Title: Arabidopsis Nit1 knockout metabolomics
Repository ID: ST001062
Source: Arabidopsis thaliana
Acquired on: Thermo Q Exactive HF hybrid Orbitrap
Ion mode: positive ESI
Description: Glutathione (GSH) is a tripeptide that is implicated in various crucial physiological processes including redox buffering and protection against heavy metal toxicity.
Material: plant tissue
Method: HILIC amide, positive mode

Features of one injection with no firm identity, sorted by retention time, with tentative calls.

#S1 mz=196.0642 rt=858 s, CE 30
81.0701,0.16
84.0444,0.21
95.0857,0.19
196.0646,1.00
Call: [M+H]+ of C6H13NO4S, probably MES, O=S(=O)(O)CCN1CCOCC1. This scan alone may not settle the call. (p = 0.88) The spectrum may be mixed.
Structure candidates for C6H13NO4S [M+H]+, most likely first: 0.88 MES, O=S(=O)(O)CCN1CCOCC1 | 0.12 something else
Annotated peaks: 81.0701 C6H9+ | 84.0444 C4H6NO+ | 196.0646 precursor

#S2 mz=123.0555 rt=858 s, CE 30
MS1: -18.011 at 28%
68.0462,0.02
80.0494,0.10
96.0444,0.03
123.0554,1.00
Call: [M+H]+ of C6H6N2O; a weak lead is Nicotinamide, NC(=O)c1cccnc1 or something close to it. (p = 0.52).
Structure candidates for C6H6N2O [M+H]+, most likely first: 0.48 Nicotinamide, NC(=O)c1cccnc1 | 0.09 Isonicotinamide, NC(=O)c1ccncc1 | 0.04 5H-imidazo[2,1-b][1,3]oxazine, C1=COc2nccn2C1 | 0.39 something else
Annotated peaks: 80.0494 C5H6N+ (HNCO lost) | 96.0444 C5H6NO+ (HCN lost) | 123.0554 precursor

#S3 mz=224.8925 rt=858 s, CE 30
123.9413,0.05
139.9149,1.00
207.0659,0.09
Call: Probably not a sample metabolite as such: salt cluster ion, N2O6NaK2+. (p = 0.97)

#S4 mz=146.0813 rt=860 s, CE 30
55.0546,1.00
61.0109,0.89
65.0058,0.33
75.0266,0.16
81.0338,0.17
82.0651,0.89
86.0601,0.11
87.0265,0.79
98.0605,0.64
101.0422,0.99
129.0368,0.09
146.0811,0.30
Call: [M+H]+ of C6H11NO3; a weak lead is N-Isobutyrylglycine, CC(C)C(=O)NCC(=O)O or something close to it. The spectrum may be mixed.

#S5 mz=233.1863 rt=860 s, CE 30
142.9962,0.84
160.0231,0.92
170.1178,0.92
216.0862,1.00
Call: Tentative composition C11H25N2O3+. Some main peaks are unassigned, so the spectrum may be mixed. The spectrum may be mixed.

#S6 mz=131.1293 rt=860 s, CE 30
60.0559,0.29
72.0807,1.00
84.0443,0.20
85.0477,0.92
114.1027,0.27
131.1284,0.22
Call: [M+H]+ of C5H14N4; best candidate, uncertain: Agmatine, N=C(N)NCCCCN. Class: Organonitrogen compounds. (p = 0.69).
Structure candidates for C5H14N4 [M+H]+, most likely first: 0.69 Agmatine, N=C(N)NCCCCN | 0.31 something else
Annotated peaks: 72.0807 C4H10N+ (CH5N3 lost) | 114.1027 C5H12N3+ (NH3 lost) | 131.1284 precursor

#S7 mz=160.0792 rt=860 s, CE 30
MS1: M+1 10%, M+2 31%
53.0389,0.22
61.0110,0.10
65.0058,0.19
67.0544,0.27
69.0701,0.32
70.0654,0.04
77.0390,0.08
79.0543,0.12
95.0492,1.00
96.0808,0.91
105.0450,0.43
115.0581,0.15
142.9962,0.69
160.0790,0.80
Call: [M+H]+ of C7H13NOS; best candidate, uncertain: 6-methylsulfinylhexanenitrile, C[S+]([O-])CCCCCC#N. (p = 0.52).
Structure candidates for C7H13NOS [M+H]+, most likely first: 0.52 6-methylsulfinylhexanenitrile, C[S+]([O-])CCCCCC#N | 0.07 6-(methylthio)hexanenitrile oxide, CSCCCCCC#[N+][O-] | 0.41 something else
Annotated peaks: 53.0389 C4H5+ | 61.0110 C2H5S+ (C5H9NO lost) | 65.0058 CH5OS+ (C6H9N lost) | 67.0544 C5H7+ (C2H7NOS lost) | 69.0701 C5H9+ (C2H5NOS lost) | 70.0654 C4H8N+ (C3H6OS lost) | 77.0390 C6H5+ (CH9NOS lost) | 79.0543 C6H7+ (CH7NOS lost) | 95.0492 C6H7O+ (CH7NS lost) | 96.0808 C6H10N+ (CH4OS lost) | 115.0581 C6H11S+ (CH3NO lost) | 160.0790 precursor

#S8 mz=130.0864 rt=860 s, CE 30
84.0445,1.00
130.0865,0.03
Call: [M+H]+ of C6H11NO2; best candidate, uncertain: Pipecolic acid, O=C(O)C1CCCCN1. (p = 0.65) The spectrum may be mixed.
Structure candidates for C6H11NO2 [M+H]+, most likely first: 0.65 Pipecolic acid, O=C(O)C1CCCCN1 | 0.35 something else
Annotated peaks: 84.0445 C4H6NO+ (C2H6O lost) | 130.0865 precursor

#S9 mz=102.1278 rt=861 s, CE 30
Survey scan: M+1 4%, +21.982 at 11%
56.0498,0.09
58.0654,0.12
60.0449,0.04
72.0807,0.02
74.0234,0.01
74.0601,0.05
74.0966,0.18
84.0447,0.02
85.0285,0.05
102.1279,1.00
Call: [M+H]+ of C6H15N, probably Triethylamine, CCN(CC)CC. Class: Organonitrogen compounds. (p = 0.74).
Structure candidates for C6H15N [M+H]+, most likely first: 0.74 Triethylamine, CCN(CC)CC | 0.26 something else
Annotated peaks: 58.0654 C3H8N+ (C3H8 lost) | 72.0807 C4H10N+ (C2H6 lost) | 74.0966 C4H12N+ (C2H4 lost) | 102.1279 precursor

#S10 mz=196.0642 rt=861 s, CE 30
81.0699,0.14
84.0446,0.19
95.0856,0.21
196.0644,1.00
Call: Tentative composition C6H14NO4S+. This scan alone may not settle the call. (p = 0.87) The spectrum may be mixed.
Annotated peaks: 81.0699 C6H9+ | 84.0446 C4H6NO+ | 196.0644 precursor

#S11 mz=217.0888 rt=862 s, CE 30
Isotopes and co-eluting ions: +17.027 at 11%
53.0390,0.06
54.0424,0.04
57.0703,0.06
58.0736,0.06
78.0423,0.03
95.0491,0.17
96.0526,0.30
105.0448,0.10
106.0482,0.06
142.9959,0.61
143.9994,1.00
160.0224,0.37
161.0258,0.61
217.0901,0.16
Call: Probably not a sample metabolite as such: magnesium adduct ion, MgC4H16N3O4Na+. (p = 0.55)

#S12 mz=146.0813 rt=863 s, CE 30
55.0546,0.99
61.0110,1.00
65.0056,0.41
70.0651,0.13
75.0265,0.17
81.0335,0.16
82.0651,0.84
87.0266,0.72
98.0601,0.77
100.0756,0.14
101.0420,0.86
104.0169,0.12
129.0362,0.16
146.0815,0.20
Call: Composition C6H12NO3+; not identified further. The spectrum may be mixed.

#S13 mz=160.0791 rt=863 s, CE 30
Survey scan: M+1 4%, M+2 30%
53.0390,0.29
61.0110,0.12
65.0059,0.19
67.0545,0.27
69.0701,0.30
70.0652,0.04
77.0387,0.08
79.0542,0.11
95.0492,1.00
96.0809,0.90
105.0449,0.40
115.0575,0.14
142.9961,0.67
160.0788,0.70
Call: [M+H]+ of C7H13NOS; best candidate, uncertain: 6-methylsulfinylhexanenitrile, C[S+]([O-])CCCCCC#N. (p = 0.52).
Structure candidates for C7H13NOS [M+H]+, most likely first: 0.52 6-methylsulfinylhexanenitrile, C[S+]([O-])CCCCCC#N | 0.07 6-(methylthio)hexanenitrile oxide, CSCCCCCC#[N+][O-] | 0.41 something else
Annotated peaks: 53.0390 C4H5+ | 61.0110 C2H5S+ (C5H9NO lost) | 65.0059 CH5OS+ (C6H9N lost) | 67.0545 C5H7+ (C2H7NOS lost) | 69.0701 C5H9+ (C2H5NOS lost) | 77.0387 C6H5+ (CH9NOS lost) | 79.0542 C6H7+ (CH7NOS lost) | 95.0492 C6H7O+ (CH7NS lost) | 96.0809 C6H10N+ (CH4OS lost) | 115.0575 C6H11S+ (CH3NO lost) | 160.0788 precursor

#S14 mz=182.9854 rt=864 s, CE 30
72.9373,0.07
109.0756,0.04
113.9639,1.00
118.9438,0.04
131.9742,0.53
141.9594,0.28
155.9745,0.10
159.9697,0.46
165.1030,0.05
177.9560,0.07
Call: Likely inorganic or metal-containing ion. (p = 0.80)

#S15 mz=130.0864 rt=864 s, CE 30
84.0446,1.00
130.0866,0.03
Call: C6H12NO2+; most likely C6H11NO2 as [M+H]+. No structure assigned. (p = 0.84) The spectrum may be mixed.
Annotated peaks: 84.0446 C4H6NO+ (C2H6O lost) | 130.0866 precursor

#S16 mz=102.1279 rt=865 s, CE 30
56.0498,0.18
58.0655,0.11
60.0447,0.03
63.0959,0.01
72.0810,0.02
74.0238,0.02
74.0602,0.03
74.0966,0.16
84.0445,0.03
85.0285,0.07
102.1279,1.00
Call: Composition C6H16N+; not identified further. The spectrum may be mixed.

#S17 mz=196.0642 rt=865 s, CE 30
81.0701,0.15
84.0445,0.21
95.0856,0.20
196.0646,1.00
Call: [M+H]+ of C6H13NO4S, probably MES, O=S(=O)(O)CCN1CCOCC1. This scan alone may not settle the call. (p = 0.88) The spectrum may be mixed.
Structure candidates for C6H13NO4S [M+H]+, most likely first: 0.88 MES, O=S(=O)(O)CCN1CCOCC1 | 0.12 something else
Annotated peaks: 81.0701 C6H9+ | 84.0445 C4H6NO+ | 196.0646 precursor

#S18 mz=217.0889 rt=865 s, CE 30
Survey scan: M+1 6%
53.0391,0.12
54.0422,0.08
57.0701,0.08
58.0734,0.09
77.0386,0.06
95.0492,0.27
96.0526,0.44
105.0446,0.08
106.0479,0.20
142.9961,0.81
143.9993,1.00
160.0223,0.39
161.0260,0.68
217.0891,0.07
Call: Probably not a sample metabolite as such: magnesium adduct ion, MgC4H16N3O4Na+. (p = 0.55)

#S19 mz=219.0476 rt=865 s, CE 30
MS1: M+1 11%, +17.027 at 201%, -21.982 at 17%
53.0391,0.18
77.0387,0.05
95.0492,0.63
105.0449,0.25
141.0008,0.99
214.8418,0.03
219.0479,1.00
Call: [M+H]+ of C12H10O2S, probably Diphenylsulfone, O=S(=O)(c1ccccc1)c1ccccc1. Class: Benzene and substituted derivatives. (p = 0.90).
Structure candidates for C12H10O2S [M+H]+, most likely first: 0.90 Diphenylsulfone, O=S(=O)(c1ccccc1)c1ccccc1 | 0.10 something else
Annotated peaks: 53.0391 C4H5+ | 77.0387 C6H5+ phenyl | 95.0492 C6H7O+ | 141.0008 C6H5O2S+ (*S(=O)(=O)c1ccccc1) | 219.0479 precursor

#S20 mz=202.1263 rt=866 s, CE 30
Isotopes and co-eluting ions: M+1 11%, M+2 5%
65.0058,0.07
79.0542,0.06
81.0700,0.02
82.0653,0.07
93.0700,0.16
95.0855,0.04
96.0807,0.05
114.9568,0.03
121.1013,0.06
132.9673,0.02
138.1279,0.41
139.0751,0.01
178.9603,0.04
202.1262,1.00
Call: [M+H]+ of C10H19NOS, probably 9-methanesulfinylnonanenitrile, C[S+]([O-])CCCCCCCCC#N. Class: Sulfoxides. (p = 0.78).
Structure candidates for C10H19NOS [M+H]+, most likely first: 0.78 9-methanesulfinylnonanenitrile, C[S+]([O-])CCCCCCCCC#N | 0.22 something else
Annotated peaks: 65.0058 CH5OS+ | 79.0542 C6H7+ | 81.0700 C6H9+ | 82.0653 C5H8N+ (*CCCCC#N) | 93.0700 C7H9+ | 95.0855 C7H11+ | 96.0807 C6H10N+ (*CCCCCC#N) | 121.1013 C9H13+ (CH7NOS lost) | 138.1279 C9H16N+ (*CCCCCCCCC#N) | 202.1262 precursor

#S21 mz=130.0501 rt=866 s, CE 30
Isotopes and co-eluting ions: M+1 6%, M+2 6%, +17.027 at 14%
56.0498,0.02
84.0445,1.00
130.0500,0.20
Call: C5H8NO3+; most likely C5H7NO3 as [M+H]+. No structure assigned. (p = 0.72).
Structure candidates for C5H7NO3 [M+H]+, most likely first: 0.30 Pyroglutamic acid, O=C1CCC(C(=O)O)N1 | 0.04 2-methylidene-1,3-oxazolidine-4-carboxylic acid, C=C1NC(C(=O)O)CO1 | 0.03 6-oxa-1-azabicyclo[3.1.0]hexane-2-carboxylic acid, O=C(O)C1CCC2ON21 | 0.63 something else
Annotated peaks: 84.0445 C4H6NO+ (CH2O2 lost) | 130.0500 precursor

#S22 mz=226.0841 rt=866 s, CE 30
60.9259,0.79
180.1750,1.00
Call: Composition C9H17KNO3+; not identified further. This ion alone may not settle the call.

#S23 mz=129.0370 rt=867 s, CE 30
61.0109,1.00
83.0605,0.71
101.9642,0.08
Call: Tentative composition C6H9OS+. (p = 0.83) The spectrum may be mixed.
Structure candidates for C6H8OS [M+H]+, most likely first: 0.14 3-methoxy-2H-thiopyran, COC1=CC=CSC1 | 0.86 something else
Annotated peaks: 61.0109 C2H5S+ (C4H4O lost)

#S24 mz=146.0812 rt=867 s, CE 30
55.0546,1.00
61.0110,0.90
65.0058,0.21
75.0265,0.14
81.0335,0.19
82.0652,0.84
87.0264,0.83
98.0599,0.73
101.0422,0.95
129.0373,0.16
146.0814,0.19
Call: [M+H]+ of C6H11NO3; a weak lead is N-Isobutyrylglycine, CC(C)C(=O)NCC(=O)O or something close to it. The spectrum may be mixed.

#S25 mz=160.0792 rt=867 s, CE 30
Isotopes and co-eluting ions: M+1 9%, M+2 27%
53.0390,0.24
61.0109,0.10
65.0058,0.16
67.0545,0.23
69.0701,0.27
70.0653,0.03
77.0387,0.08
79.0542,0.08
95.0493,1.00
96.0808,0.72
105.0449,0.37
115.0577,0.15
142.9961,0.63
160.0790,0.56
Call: [M+H]+ of C7H13NOS; best candidate, uncertain: 6-methylsulfinylhexanenitrile, C[S+]([O-])CCCCCC#N. (p = 0.52).
Structure candidates for C7H13NOS [M+H]+, most likely first: 0.52 6-methylsulfinylhexanenitrile, C[S+]([O-])CCCCCC#N | 0.07 6-(methylthio)hexanenitrile oxide, CSCCCCCC#[N+][O-] | 0.41 something else
Annotated peaks: 53.0390 C4H5+ | 61.0109 C2H5S+ (C5H9NO lost) | 65.0058 CH5OS+ (C6H9N lost) | 67.0545 C5H7+ (C2H7NOS lost) | 69.0701 C5H9+ (C2H5NOS lost) | 77.0387 C6H5+ (CH9NOS lost) | 79.0542 C6H7+ (CH7NOS lost) | 95.0493 C6H7O+ (CH7NS lost) | 96.0808 C6H10N+ (CH4OS lost) | 115.0577 C6H11S+ (CH3NO lost) | 160.0790 precursor

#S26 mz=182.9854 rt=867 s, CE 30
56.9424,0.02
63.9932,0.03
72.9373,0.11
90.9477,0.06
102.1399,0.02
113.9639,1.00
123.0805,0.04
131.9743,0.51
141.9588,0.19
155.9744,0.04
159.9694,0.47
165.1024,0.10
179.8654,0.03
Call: Likely inorganic or metal-containing ion. (p = 0.80)

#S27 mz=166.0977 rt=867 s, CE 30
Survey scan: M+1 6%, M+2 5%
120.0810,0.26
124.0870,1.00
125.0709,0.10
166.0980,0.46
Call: C8H12N3O+; most likely C8H11N3O as [M+H]+. No structure assigned. (p = 0.86).
Annotated peaks: 124.0870 C6H10N3+ (C2H2O lost) | 125.0709 C6H9N2O+ (C2H3N lost) | 166.0980 precursor

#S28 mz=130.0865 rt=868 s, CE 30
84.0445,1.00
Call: [M+H]+ of C6H11NO2; best candidate, uncertain: Pipecolic acid, O=C(O)C1CCCCN1. Class: Carboxylic acids and derivatives. (p = 0.65) The spectrum may be mixed.
Structure candidates for C6H11NO2 [M+H]+, most likely first: 0.65 Pipecolic acid, O=C(O)C1CCCCN1 | 0.35 something else
Annotated peaks: 84.0445 C4H6NO+ (C2H6O lost)

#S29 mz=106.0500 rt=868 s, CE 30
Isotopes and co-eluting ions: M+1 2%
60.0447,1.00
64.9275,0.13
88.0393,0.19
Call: [M+H]+ of C3H7NO3; best candidate, uncertain: SERINE, NC(CO)C(=O)O. Class: Carboxylic acids and derivatives. (p = 0.62).
Structure candidates for C3H7NO3 [M+H]+, most likely first: 0.62 SERINE, NC(CO)C(=O)O | 0.38 something else
Annotated peaks: 60.0447 C2H6NO+ (CH2O2 lost) | 88.0393 C3H6NO2+ (H2O lost)
